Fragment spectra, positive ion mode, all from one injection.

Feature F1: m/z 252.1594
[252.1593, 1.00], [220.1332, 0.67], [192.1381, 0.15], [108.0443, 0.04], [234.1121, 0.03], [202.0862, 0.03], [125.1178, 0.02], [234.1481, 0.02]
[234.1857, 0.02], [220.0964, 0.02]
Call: Neutral losses: CH4O to 220.1332, C2H4O2 to 192.1381. Formula candidates: C14H22NO3+ (49% of fragment height). If right, neutral C14H21NO3, [M+H]+. Assuming C14H22NO3+: assigned ions: 220.1332 C13H18NO2+, 192.1381 C12H18NO+, 108.0443 C6H6NO+. Retention time: 438 s.

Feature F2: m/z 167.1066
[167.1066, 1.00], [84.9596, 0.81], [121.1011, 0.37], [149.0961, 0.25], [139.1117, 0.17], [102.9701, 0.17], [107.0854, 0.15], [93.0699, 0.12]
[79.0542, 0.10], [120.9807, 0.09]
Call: Ion formula C10H15O2+; adduct and structure open. (p = 1.00). Retention time: 633 s.
Peaks: m/z 79.0542 C6H7+; m/z 93.0699 C7H9+; m/z 107.0854 C8H11+; m/z 121.1011 C9H13+; m/z 139.1117 C9H15O+; m/z 149.0961 C10H13O+; m/z 167.1066 precursor

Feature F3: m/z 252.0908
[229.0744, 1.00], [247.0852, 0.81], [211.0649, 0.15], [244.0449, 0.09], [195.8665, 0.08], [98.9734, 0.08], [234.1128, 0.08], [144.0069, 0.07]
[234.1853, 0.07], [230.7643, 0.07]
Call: Reads as metal adduct ion. (p = 0.65). Retention time: 474 s.

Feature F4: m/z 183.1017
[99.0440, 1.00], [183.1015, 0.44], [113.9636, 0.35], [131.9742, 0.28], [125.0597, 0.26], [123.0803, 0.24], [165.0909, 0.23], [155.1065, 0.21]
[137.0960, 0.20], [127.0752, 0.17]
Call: Ion C10H15O3+, likely [M+H]+ of C10H14O3; structure open. (p = 0.84). Retention time: 324 s.
Peaks: m/z 99.0440 C5H7O2+; m/z 123.0803 C8H11O+; m/z 125.0597 C7H9O2+; m/z 127.0752 C7H11O2+; m/z 137.0960 C9H13O+; m/z 155.1065 C9H15O2+; m/z 165.0909 C10H13O2+; m/z 183.1015 precursor

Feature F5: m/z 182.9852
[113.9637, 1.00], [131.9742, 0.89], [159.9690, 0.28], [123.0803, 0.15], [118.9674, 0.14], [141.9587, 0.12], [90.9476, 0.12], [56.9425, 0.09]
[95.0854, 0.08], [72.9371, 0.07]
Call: Reads as inorganic or metal-containing ion. A better scan would help confirm this. (p = 0.78). Retention time: 494 s.

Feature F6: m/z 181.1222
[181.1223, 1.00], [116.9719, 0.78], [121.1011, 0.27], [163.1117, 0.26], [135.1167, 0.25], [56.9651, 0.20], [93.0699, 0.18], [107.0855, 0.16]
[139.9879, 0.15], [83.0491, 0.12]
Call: Ion formula C11H17O2+; adduct and structure open. (p = 1.00). Retention time: 593 s.
Peaks: m/z 83.0491 C5H7O+; m/z 93.0699 C7H9+; m/z 107.0855 C8H11+; m/z 121.1011 C9H13+; m/z 135.1167 C10H15+; m/z 163.1117 C11H15O+; m/z 181.1223 precursor

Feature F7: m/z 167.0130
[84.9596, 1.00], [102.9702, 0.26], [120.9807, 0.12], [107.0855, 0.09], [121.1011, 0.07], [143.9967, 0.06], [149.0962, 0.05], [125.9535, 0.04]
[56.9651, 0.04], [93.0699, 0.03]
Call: Reads as inorganic or metal-containing ion. (p = 0.80). Retention time: 465 s.

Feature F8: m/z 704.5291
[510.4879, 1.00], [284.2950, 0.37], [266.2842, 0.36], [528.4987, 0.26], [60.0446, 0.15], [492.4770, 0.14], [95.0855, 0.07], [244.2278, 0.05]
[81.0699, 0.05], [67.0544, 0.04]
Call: [M+H]+ of C38H73NO10; a weak lead is Alpha-Galactouronosylceramide II, CCCCCCCCCCCCCCCC(O)C(COC1OC(C(=O)O)C(O)C(O)C1O)NC(=O)C(O)CCCCCCCCCCCC or something close to it. Likely class: Sphingolipids. (p = 0.67). Retention time: 657 s.
Peaks: m/z 60.0446 C2H6NO+; m/z 81.0699 C6H9+; m/z 95.0855 C7H11+; m/z 244.2278 C14H30NO2+; m/z 266.2842 C18H36N+; m/z 284.2950 C18H38NO+; m/z 492.4770 C32H62NO2+; m/z 510.4879 C32H64NO3+; m/z 528.4987 C32H66NO4+
Candidates for C38H73NO10 [M+H]+, with the chance of each: 67% Alpha-Galactouronosylceramide II, CCCCCCCCCCCCCCCC(O)C(COC1OC(C(=O)O)C(O)C(O)C1O)NC(=O)C(O)CCCCCCCCCCCC; 33% other

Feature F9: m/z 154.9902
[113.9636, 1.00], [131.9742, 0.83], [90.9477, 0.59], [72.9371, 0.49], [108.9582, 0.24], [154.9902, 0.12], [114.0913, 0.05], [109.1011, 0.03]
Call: Reads as inorganic or metal-containing ion. (p = 0.80). Retention time: 612 s.

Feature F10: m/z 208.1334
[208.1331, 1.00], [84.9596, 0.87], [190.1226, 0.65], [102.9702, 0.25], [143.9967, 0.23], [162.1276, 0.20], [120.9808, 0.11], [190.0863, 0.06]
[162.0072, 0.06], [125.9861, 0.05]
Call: Ion formula C12H18NO2+; adduct and structure open. A better scan would help confirm this. Retention time: 305 s.

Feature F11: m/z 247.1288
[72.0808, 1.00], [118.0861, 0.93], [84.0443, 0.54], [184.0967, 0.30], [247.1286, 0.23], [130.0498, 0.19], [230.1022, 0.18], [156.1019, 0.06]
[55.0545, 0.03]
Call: [M+H]+ of C10H18N2O5, probably gamma-glutamylvaline, CC(C)C(NC(=O)CCC(N)C(=O)O)C(=O)O. Likely class: Carboxylic acids and derivatives. (p = 0.71). Retention time: 163 s.
Peaks: m/z 72.0808 C4H10N+ valine immonium; m/z 84.0443 C4H6NO+; m/z 118.0861 C5H12NO2+ (*NC(C(=O)O)C(C)C); m/z 130.0498 C5H8NO3+ (*C(=O)CCC(N)C(=O)O); m/z 156.1019 C8H14NO2+; m/z 184.0967 C9H14NO3+; m/z 230.1022 C10H16NO5+; m/z 247.1286 precursor
Candidates for C10H18N2O5 [M+H]+, with the chance of each: 71% gamma-glutamylvaline, CC(C)C(NC(=O)CCC(N)C(=O)O)C(=O)O; 4% 2-amino-5-[[(1S)-1-carboxybutyl]amino]-5-oxopentanoic acid, CCCC(NC(=O)CCC(N)C(=O)O)C(=O)O; 25% other

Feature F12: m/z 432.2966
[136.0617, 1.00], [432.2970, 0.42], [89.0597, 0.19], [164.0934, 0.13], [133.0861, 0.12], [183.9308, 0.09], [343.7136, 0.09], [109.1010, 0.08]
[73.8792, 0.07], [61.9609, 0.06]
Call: Fragments with one fitting formula: 164.0934 C7H10N5+, 136.0617 C5H6N5+, 133.0861 C6H13O3+, 109.1010 C8H13+, 89.0597 C4H9O2+. Commonly read as 136.0617 (protonated adenine), 89.0597 (polyethylene glycol unit), though other structures fit. Retention time: 642 s.

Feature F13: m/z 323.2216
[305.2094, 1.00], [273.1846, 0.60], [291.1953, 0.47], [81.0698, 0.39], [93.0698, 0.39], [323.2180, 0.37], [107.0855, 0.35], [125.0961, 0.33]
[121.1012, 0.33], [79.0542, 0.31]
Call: Ion formula C19H31O4+; adduct and structure open. (p = 1.00). Retention time: 612 s.
Peaks: m/z 79.0542 C6H7+; m/z 81.0698 C6H9+; m/z 93.0698 C7H9+; m/z 107.0855 C8H11+; m/z 121.1012 C9H13+; m/z 125.0961 C8H13O+; m/z 273.1846 C18H25O2+; m/z 291.1953 C18H27O3+; m/z 323.2180 precursor

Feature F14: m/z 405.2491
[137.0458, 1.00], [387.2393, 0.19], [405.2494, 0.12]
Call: Ion C21H33N4O4+, likely [M+H]+ of C21H32N4O4; structure open. (p = 0.81). Retention time: 597 s.
Peaks: m/z 137.0458 C5H5N4O+; m/z 387.2393 C21H31N4O3+; m/z 405.2494 precursor
Candidates for C21H32N4O4 [M+H]+, with the chance of each: 7% O=C(O)CCCCCCCCCCCCCCC(=O)n1cnc2c(=O)[nH]cnc21 (in silico); 3% CCCCCCC(C(=O)CCCCCCCC(=O)O)n1cnc2c(=O)[nH]cnc21 (in silico); 90% other

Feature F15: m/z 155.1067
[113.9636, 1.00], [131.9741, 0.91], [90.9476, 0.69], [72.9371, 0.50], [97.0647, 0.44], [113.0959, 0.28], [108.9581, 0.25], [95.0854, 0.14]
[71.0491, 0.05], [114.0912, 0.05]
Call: Ion C9H15O2+, likely [M+H]+ of C9H14O2; structure open. Some main peaks are unassigned, so the spectrum may be mixed. Retention time: 405 s.

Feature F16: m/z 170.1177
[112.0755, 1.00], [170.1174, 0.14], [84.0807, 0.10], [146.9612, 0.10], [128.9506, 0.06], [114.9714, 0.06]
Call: Ion C9H16NO2+, likely [M+H]+ of C9H15NO2; structure open. (p = 0.75). Retention time: 355 s.
Peaks: m/z 84.0807 C5H10N+; m/z 112.0755 C6H10NO+; m/z 170.1174 precursor

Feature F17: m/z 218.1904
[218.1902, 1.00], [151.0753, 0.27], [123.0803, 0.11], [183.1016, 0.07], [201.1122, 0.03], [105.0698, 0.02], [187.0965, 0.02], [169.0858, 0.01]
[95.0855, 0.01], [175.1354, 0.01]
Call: Fragments with one fitting formula: 105.0698 C8H9+, 95.0855 C7H11+. Retention time: 503 s.

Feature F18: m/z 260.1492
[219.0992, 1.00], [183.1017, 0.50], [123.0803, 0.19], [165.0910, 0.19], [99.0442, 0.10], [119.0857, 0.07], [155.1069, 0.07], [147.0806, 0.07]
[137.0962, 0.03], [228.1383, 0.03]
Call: Ion C12H22NO5+, likely [M+NH4]+ of C12H18O5; structure open. Retention time: 444 s.

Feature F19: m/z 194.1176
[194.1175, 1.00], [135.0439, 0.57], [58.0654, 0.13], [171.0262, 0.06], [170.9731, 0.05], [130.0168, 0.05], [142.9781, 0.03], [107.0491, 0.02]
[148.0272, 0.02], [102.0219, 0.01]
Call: Tentative composition C11H16NO2+. The call may need more than this one scan. (p = 0.84). Retention time: 183 s.
Peaks: m/z 58.0654 C3H8N+; m/z 135.0439 C8H7O2+; m/z 194.1175 precursor
Candidates for C11H16NO2 [M]+, with the chance of each: 41% (4-carboxyphenyl)methyl-trimethylazanium, C[N+](C)(C)Cc1ccc(C(=O)O)cc1; 4% (3-carboxyphenyl)methyl-trimethylazanium, C[N+](C)(C)Cc1cccc(C(=O)O)c1; 55% other

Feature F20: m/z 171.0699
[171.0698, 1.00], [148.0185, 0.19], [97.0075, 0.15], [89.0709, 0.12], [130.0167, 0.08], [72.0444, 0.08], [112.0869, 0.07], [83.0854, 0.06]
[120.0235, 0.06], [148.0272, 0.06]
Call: Fragments with one fitting formula: 112.0869 C5H10N3+, 83.0854 C6H11+. Retention time: 205 s.

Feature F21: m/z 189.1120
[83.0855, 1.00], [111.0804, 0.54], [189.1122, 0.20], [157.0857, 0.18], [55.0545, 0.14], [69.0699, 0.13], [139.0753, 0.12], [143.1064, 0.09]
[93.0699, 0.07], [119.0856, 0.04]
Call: Tentatively Suberic acid monomethyl ester, COC(=O)CCCCCCC(=O)O (C9H16O4, [M+H]+). (p = 0.56). Retention time: 643 s.
Peaks: m/z 55.0545 C4H7+; m/z 69.0699 C5H9+; m/z 83.0855 C6H11+; m/z 93.0699 C7H9+; m/z 111.0804 C7H11O+; m/z 139.0753 C8H11O2+; m/z 143.1064 C8H15O2+; m/z 157.0857 C8H13O3+; m/z 189.1122 precursor
Candidates for C9H16O4 [M+H]+, with the chance of each: 56% Suberic acid monomethyl ester, COC(=O)CCCCCCC(=O)O; 10% Azelaic acid, O=C(O)CCCCCCCC(=O)O; 34% other

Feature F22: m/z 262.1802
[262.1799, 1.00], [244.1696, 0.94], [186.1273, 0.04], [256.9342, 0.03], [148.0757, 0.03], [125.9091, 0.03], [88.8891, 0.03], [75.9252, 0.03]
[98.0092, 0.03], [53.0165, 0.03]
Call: Ion C16H24NO2+, likely [M+H]+ of C16H23NO2; structure open. (p = 0.86). Retention time: 392 s.
Peaks: m/z 186.1273 C13H16N+; m/z 244.1696 C16H22NO+; m/z 262.1799 precursor

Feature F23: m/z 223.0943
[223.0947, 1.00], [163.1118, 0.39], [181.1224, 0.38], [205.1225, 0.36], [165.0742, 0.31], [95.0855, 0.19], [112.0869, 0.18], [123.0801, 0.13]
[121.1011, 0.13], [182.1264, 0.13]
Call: Tentative composition C10H16NaO4+. The call may need more than this one scan. Retention time: 415 s.

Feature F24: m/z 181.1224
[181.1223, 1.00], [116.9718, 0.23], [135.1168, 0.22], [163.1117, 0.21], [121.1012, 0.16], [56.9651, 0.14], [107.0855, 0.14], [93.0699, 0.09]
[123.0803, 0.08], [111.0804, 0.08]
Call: Ion formula C11H17O2+; adduct and structure open. (p = 1.00). Retention time: 481 s.
Peaks: m/z 93.0699 C7H9+; m/z 107.0855 C8H11+; m/z 111.0804 C7H11O+; m/z 121.1012 C9H13+; m/z 123.0803 C8H11O+; m/z 135.1168 C10H15+; m/z 163.1117 C11H15O+; m/z 181.1223 precursor

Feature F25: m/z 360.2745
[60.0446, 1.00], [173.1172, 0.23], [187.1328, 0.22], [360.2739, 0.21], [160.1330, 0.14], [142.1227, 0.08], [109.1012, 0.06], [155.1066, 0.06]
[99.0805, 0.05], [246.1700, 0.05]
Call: Ion C19H38NO5+, likely [M+H]+ of C19H37NO5; structure open. (p = 0.86). Retention time: 532 s.
Peaks: m/z 60.0446 C2H6NO+; m/z 99.0805 C6H11O+; m/z 109.1012 C8H13+; m/z 142.1227 C8H16NO+; m/z 155.1066 C9H15O2+; m/z 160.1330 C8H18NO2+; m/z 173.1172 C9H17O3+; m/z 187.1328 C10H19O3+; m/z 246.1700 C12H24NO4+; m/z 360.2739 precursor

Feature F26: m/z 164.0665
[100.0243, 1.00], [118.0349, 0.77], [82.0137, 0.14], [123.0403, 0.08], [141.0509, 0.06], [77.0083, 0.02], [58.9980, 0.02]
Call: Likely magnesium adduct ion: MgC6H10N3O+. (p = 0.56). Retention time: 558 s.

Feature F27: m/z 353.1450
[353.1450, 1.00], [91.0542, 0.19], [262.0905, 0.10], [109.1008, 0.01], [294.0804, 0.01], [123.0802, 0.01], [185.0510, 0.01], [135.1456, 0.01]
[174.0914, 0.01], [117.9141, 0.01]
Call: Ion formula C25H22P+; adduct and structure open. Retention time: 582 s.

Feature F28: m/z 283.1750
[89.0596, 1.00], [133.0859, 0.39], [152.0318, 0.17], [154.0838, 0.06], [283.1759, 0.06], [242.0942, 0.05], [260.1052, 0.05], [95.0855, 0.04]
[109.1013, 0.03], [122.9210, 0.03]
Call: Tentatively Hexaethylene glycol, OCCOCCOCCOCCOCCOCCO (C12H26O7, [M+H]+). Likely class: Organooxygen compounds. (p = 0.66). Retention time: 300 s.
Peaks: m/z 89.0596 C4H9O2+; m/z 133.0859 C6H13O3+; m/z 283.1759 precursor
Candidates for C12H26O7 [M+H]+, with the chance of each: 66% Hexaethylene glycol, OCCOCCOCCOCCOCCOCCO; 34% other

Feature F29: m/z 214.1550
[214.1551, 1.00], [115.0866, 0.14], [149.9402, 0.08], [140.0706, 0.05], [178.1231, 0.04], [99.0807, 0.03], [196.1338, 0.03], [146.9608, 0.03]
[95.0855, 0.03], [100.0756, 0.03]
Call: Fragments with one fitting formula: 140.0706 C7H10NO2+, 115.0866 C5H11N2O+, 100.0756 C5H10NO+, 99.0807 C6H11O+, 95.0855 C7H11+. Retention time: 88 s.

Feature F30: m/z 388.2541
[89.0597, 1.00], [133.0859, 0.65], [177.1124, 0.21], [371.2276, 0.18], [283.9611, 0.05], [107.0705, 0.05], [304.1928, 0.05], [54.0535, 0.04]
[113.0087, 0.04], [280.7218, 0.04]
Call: [M+NH4]+ of C16H34O9, probably Octaethylene glycol, OCCOCCOCCOCCOCCOCCOCCOCCO. Likely class: Organooxygen compounds. (p = 0.87). Retention time: 334 s.
Peaks: m/z 89.0597 C4H9O2+ (*CCOCCO); m/z 107.0705 C4H11O3+ (*OCCOCCO); m/z 113.0087 CH5O6+; m/z 133.0859 C6H13O3+ (*CCOCCOCCO); m/z 177.1124 C8H17O4+ (*CCOCCOCCOCCO); m/z 371.2276 C16H35O9+
Candidates for C16H34O9 [M+NH4]+, with the chance of each: 87% Octaethylene glycol, OCCOCCOCCOCCOCCOCCOCCOCCO; 13% other

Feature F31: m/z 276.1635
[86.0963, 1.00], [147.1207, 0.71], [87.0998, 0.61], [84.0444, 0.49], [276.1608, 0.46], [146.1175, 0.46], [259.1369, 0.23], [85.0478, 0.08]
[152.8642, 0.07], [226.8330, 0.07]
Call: Ion C12H23N2O5+, likely [M+H]+ of C12H22N2O5; structure open. What was isolated is the M+1 isotope of that ion. (p = 0.78). Retention time: 364 s.

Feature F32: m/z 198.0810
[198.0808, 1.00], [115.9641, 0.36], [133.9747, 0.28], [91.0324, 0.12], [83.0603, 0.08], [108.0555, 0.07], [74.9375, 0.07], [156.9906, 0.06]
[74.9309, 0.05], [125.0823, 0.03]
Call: Fragments with one fitting formula: 125.0823 C5H9N4+, 108.0555 C5H6N3+, 83.0603 C4H7N2+. Retention time: 608 s.

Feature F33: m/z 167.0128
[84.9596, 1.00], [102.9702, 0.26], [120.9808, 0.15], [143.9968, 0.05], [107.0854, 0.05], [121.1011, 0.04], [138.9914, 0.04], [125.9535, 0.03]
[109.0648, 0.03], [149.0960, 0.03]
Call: Reads as inorganic or metal-containing ion. (p = 0.80). Retention time: 379 s.

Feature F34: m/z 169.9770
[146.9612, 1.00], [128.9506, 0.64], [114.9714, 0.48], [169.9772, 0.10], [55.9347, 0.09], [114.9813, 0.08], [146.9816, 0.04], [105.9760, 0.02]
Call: Reads as inorganic or metal-containing ion. (p = 0.80). Retention time: 563 s.

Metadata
Listed for the study as a whole: Synechococcus, environmental samples
Acquired on: Q Exactive
Preparation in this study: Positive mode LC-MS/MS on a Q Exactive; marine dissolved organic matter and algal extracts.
Sample metadata: method: positive mode MS/MS, Q Exactive
Dataset: DOM Interlab-LCMS 2021 - lab22
Repository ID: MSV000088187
